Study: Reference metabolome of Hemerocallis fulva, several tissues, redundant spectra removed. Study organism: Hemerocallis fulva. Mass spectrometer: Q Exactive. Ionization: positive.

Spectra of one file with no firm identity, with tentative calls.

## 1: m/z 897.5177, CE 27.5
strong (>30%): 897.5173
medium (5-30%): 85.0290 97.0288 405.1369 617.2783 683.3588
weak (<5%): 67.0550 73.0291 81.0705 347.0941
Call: By mass alone: 97.0288 C5H5O2+. No formula scored well. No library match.

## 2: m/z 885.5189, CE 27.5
strong (>30%): 67.0550 [C5H7+] 79.0550 [C6H7+] 81.0705 [C6H9+] 91.0548 [C7H7+] 93.0704 [C7H9+] 95.0860 [C7H11+] 107.0858 [C8H11+] 335.2579 [C21H35O3+] 503.3737 [C31H51O5+] 561.4152 [C34H57O6+]
Call: Tentative composition C46H77O16+.

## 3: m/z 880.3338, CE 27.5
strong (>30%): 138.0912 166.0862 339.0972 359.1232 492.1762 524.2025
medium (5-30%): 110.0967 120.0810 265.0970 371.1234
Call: By mass alone: 138.0912 C8H12NO+, 120.0810 C8H10N+, 110.0967 C7H12N+. Commonly read as 120.0810 (phenylalanine immonium), though other structures fit. No formula scored well. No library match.

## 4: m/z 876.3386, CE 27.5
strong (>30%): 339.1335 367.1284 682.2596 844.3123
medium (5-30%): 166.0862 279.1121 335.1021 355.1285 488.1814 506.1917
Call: Neutral losses: CH4O to 844.3123. No formula scored well. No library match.

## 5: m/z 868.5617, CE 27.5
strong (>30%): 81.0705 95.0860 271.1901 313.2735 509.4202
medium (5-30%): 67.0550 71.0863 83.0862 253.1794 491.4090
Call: By mass alone: 95.0860 C7H11+. No formula scored well. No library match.

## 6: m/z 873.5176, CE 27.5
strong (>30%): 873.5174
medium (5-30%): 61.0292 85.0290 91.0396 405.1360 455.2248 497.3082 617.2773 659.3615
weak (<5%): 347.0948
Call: No formula scored well. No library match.

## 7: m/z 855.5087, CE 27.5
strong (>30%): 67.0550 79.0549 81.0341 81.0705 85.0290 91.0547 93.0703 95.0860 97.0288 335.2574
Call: By mass alone: 97.0288 C5H5O2+, 95.0860 C7H11+, 93.0703 C7H9+, 91.0547 C7H7+. Commonly read as 91.0547 (benzyl or tropylium), though other structures fit. No formula scored well. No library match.

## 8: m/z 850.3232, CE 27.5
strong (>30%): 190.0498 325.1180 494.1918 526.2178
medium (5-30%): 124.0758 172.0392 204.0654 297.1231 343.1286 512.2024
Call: Neutral losses: C12H20O10 to 526.2178. By mass alone: 124.0758 C7H10NO+. No formula scored well. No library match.

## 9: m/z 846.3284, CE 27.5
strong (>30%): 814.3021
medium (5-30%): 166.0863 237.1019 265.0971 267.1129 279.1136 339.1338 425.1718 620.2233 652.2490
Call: Neutral losses: CH4O to 814.3021. By mass alone: 166.0863 C9H12NO2+. No formula scored well. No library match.

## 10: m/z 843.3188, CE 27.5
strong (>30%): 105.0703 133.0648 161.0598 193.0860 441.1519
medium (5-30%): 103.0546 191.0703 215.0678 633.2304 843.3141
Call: By mass alone: 105.0703 C8H9+, 103.0546 C8H7+. No formula scored well. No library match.

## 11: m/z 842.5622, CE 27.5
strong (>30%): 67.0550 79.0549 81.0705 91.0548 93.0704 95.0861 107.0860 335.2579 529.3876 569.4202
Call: By mass alone: 107.0860 C8H11+, 95.0861 C7H11+, 93.0704 C7H9+. No formula scored well. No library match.

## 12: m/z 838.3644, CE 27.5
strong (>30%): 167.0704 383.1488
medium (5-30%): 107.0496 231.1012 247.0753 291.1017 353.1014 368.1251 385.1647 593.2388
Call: By mass alone: 167.0704 C9H11O3+, 107.0496 C7H7O+. No formula scored well. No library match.

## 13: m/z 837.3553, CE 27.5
strong (>30%): 166.0861 [C9H12NO2+] 339.1333 [C19H19N2O4+] 611.2498 682.2600 [C34H40N3O12+] 683.2672 [C34H41N3O12+•]
medium (5-30%): 204.0657 [C11H10NO3+] 357.1439 [C19H21N2O5+] 367.1285 [C20H19N2O5+] 458.1700 [C23H26N2O8+•] 773.2992
Call: Ion C42H53N4O14+, likely [M+H]+ of C42H52N4O14; structure open.

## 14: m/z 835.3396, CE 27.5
strong (>30%): 293.0926 [C17H13N2O3+] 351.0973 [C19H15N2O5+] 641.2601 713.2786 [C35H43N3O13+•]
medium (5-30%): 166.0863 [C9H12NO2+] 237.1020 [C15H13N2O+] 249.1022 [C16H13N2O+] 383.1233 [C20H19N2O6+] 536.2023 [C28H30N3O8+] 680.2449 [C34H38N3O12+]
Call: Ion C42H51N4O14+, likely [M+H]+ of C42H50N4O14; structure open. Likely class: Tetrapyrroles and derivatives.

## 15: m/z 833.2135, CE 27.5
strong (>30%): 175.0391 [C10H7O3+] 207.0653 [C11H11O4+] 303.0500 [C15H11O7+]
medium (5-30%): 91.0548 [C7H7+] 119.0495 [C8H7O+] 137.0235 [C7H5O3+] 147.0442 [C9H7O2+] 351.1073 [C17H19O8+] 369.1185 [C17H21O9+]
weak (<5%): 85.0290 [C4H5O2+]
Call: [M+H]+ of C38H40O21; a weak lead is Quercetin 3-(6'''-sinapylglucosyl)(1->2)-galactoside, COc1cc(C=CC(=O)OCC2OC(OC3C(Oc4c(-c5ccc(O)c(O)c5)oc5cc(O)cc(O)c5c4=O)OC(CO)C(O)C3O)C(O)C(O)C2O)cc(OC)c1O or something close to it. Likely class: Flavonoids.
Candidates for C38H40O21 [M+H]+, with the chance of each: Quercetin 3-(6'''-sinapylglucosyl)(1->2)-galactoside, COc1cc(C=CC(=O)OCC2OC(OC3C(Oc4c(-c5ccc(O)c(O)c5)oc5cc(O)cc(O)c5c4=O)OC(CO)C(O)C3O)C(O)C(O)C2O)cc(OC)c1O, p=0.22; COc1cc(C=CC(=O)OC2C(OC3C(Oc4c(-c5ccc(O)c(O)c5)oc5cc(O)cc(O)c5c4=O)OC(CO)C(O)C3O)OC(CO)C(O)C2O)cc(OC)c1O (in silico), p=0.04; COc1cc(C=CC(=O)OCC2OC(Oc3c(-c4ccc(O)c(O)c4)oc4cc(O)cc(O)c4c3=O)C(OC3OC(CO)C(O)C(O)C3O)C(O)C2O)cc(OC)c1O (in silico), p=0.04; not listed, p=0.70

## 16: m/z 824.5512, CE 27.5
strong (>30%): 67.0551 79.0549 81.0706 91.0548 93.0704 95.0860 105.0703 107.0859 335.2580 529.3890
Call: By mass alone: 107.0859 C8H11+, 105.0703 C8H9+, 95.0860 C7H11+. No formula scored well. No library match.

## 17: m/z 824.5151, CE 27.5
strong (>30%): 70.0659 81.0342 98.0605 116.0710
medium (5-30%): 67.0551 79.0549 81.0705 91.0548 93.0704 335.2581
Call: By mass alone: 116.0710 C5H10NO2+, 98.0605 C5H8NO+, 91.0548 C7H7+. Commonly read as 91.0548 (benzyl or tropylium), though other structures fit. No formula scored well. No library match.

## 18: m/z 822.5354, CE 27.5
strong (>30%): 67.0550 [C5H7+] 79.0548 [C6H7+] 81.0705 [C6H9+] 95.0861 [C7H11+] 291.1953 [C18H27O3+] 335.2578 [C21H35O3+] 365.2320 [C21H33O5+] 625.4459 [C39H61O6+]
medium (5-30%): 91.0547 [C7H7+] 93.0704 [C7H9+]
Call: Ion C45H76NO12+, likely [M+NH4]+ of C45H72O12; structure open.

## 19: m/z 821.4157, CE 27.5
strong (>30%): 61.0292 [C2H5O2+] 85.0290 [C4H5O2+] 91.0395 [C3H7O3+] 97.0289 [C5H5O2+] 127.0391 [C6H7O3+] 335.2578 [C21H35O3+]
medium (5-30%): 67.0550 [C5H7+] 69.0343 [C4H5O+] 81.0706 [C6H9+] 145.0495 [C6H9O4+]
Call: Tentative composition C39H65O18+.

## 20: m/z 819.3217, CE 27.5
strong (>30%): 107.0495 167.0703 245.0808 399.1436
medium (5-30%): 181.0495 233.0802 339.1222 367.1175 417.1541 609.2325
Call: By mass alone: 167.0703 C9H11O3+, 107.0495 C7H7O+. No formula scored well. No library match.

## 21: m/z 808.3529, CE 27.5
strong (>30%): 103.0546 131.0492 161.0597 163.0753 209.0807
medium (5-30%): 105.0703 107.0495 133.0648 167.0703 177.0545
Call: By mass alone: 107.0495 C7H7O+, 105.0703 C8H9+, 103.0546 C8H7+. No formula scored well. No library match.

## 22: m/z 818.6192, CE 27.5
strong (>30%): 57.0707 [C4H9+] 71.0863 [C5H11+] 89.0603 [C4H9O2+] 133.0860 [C6H13O3+]
medium (5-30%): 73.0655 [C4H9O+] 85.1018 [C6H13+] 87.0446 [C4H7O2+] 117.0912 [C6H13O2+] 177.1122 [C8H17O4+] 299.2950 [C19H39O2+]
Call: [M+NH4]+ of C41H84O14; a weak lead is CCCCCCCCCCCCCCCOCCOCCOCCOCCOCCOCCOCCOCCOCCOCCOCCOCCOCCO or something close to it. Likely class: Organooxygen compounds.
Candidates for C41H84O14 [M+NH4]+, with the chance of each: CCCCCCCCCCCCCCCOCCOCCOCCOCCOCCOCCOCCOCCOCCOCCOCCOCCOCCO, p=0.51; not listed, p=0.49

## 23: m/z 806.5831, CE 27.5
strong (>30%): 57.0708 [C4H9+] 89.0603 [C4H9O2+] 133.0860 [C6H13O3+]
medium (5-30%): 71.0863 [C5H11+] 73.0656 [C4H9O+] 85.1018 [C6H13+] 87.0446 [C4H7O2+] 117.0912 [C6H13O2+] 177.1122 [C8H17O4+] 243.2319 [C15H31O2+]
Call: [M+NH4]+ of C39H80O15; a weak lead is CCCCCCCCCCCOCCOCCOCCOCCOCCOCCOCCOCCOCCOCCOCCOCCOCCOCCO or something close to it. Likely class: Organooxygen compounds.
Candidates for C39H80O15 [M+NH4]+, with the chance of each: CCCCCCCCCCCOCCOCCOCCOCCOCCOCCOCCOCCOCCOCCOCCOCCOCCOCCO, p=0.38; not listed, p=0.62

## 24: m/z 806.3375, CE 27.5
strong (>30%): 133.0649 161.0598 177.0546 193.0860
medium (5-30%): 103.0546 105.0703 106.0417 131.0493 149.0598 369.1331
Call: By mass alone: 105.0703 C8H9+, 103.0546 C8H7+. No formula scored well. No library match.

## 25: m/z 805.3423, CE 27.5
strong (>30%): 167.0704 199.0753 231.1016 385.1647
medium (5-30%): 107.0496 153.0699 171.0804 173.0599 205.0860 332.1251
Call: By mass alone: 167.0704 C9H11O3+, 107.0496 C7H7O+. No formula scored well. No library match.

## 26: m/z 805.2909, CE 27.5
strong (>30%): 167.0702 [C9H11O3+] 181.0494 [C9H9O4+] 385.1278 [C21H21O7+] 643.2379 [C33H39O13+]
medium (5-30%): 123.0442 [C7H7O2+] 145.0647 [C10H9O+] 173.0597 [C11H9O2+] 177.0546 [C10H9O3+] 417.1541 [C22H25O8+] 805.2901 [precursor]
Call: Ion C39H49O18+, likely [M+H]+ of C39H48O18; structure open.

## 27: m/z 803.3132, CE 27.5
strong (>30%): 172.0394 [C10H6NO2+] 204.0654 [C11H10NO3+] 243.1127 [C14H15N2O2+] 255.1127 [C15H15N2O2+] 285.1232 [C16H17N2O3+]
medium (5-30%): 136.0757 [C8H10NO+] 198.0915 [C13H12NO+] 215.1182 [C13H15N2O+] 283.1069 785.3018 [C41H45N4O12+ (H2O lost)]
Call: Tentative composition C41H47N4O13+.

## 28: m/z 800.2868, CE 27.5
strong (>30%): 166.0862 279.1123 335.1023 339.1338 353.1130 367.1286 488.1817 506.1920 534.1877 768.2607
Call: Neutral losses: CH4O to 768.2607. No formula scored well. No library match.

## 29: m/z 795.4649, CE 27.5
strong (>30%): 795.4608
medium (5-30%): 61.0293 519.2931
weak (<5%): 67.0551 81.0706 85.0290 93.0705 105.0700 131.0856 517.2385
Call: By mass alone: 131.0856 C10H11+, 105.0700 C8H9+. No formula scored well. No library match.

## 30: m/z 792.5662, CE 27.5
strong (>30%): 89.0603 [C4H9O2+] 133.0859 [C6H13O3+] 630.4706
medium (5-30%): 57.0707 [C4H9+] 71.0863 [C5H11+] 73.0655 [C4H9O+] 85.1018 [C6H13+] 87.0447 [C4H7O2+] 131.0856 [C10H11+] 177.1122 [C8H17O4+]
Call: [M+NH4]+ of C38H78O15; a weak lead is CCCCCCCCCCOCCOCCOCCOCCOCCOCCOCCOCCOCCOCCOCCOCCOCCOCCO or something close to it. Likely class: Organooxygen compounds.
Candidates for C38H78O15 [M+NH4]+, with the chance of each: CCCCCCCCCCOCCOCCOCCOCCOCCOCCOCCOCCOCCOCCOCCOCCOCCOCCO, p=0.67; not listed, p=0.33

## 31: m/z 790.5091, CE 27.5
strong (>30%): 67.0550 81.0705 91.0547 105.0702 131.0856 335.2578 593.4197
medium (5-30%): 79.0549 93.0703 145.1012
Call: By mass alone: 145.1012 C11H13+, 131.0856 C10H11+, 105.0702 C8H9+, 93.0703 C7H9+, 91.0547 C7H7+. Commonly read as 91.0547 (benzyl or tropylium), though other structures fit. No formula scored well. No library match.

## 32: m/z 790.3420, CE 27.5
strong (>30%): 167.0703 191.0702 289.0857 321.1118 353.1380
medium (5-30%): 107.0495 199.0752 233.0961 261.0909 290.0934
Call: By mass alone: 107.0495 C7H7O+. No formula scored well. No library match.

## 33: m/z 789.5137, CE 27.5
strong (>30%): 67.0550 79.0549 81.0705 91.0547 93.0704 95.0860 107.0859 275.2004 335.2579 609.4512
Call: Neutral losses: C6H12O6 to 609.4512. By mass alone: 107.0859 C8H11+, 95.0860 C7H11+, 93.0704 C7H9+, 91.0547 C7H7+. Commonly read as 91.0547 (benzyl or tropylium), though other structures fit. No formula scored well. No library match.

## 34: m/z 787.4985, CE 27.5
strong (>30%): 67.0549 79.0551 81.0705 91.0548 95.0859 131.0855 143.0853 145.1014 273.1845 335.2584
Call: By mass alone: 145.1014 C11H13+, 143.0853 C11H11+, 131.0855 C10H11+, 95.0859 C7H11+. No formula scored well. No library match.
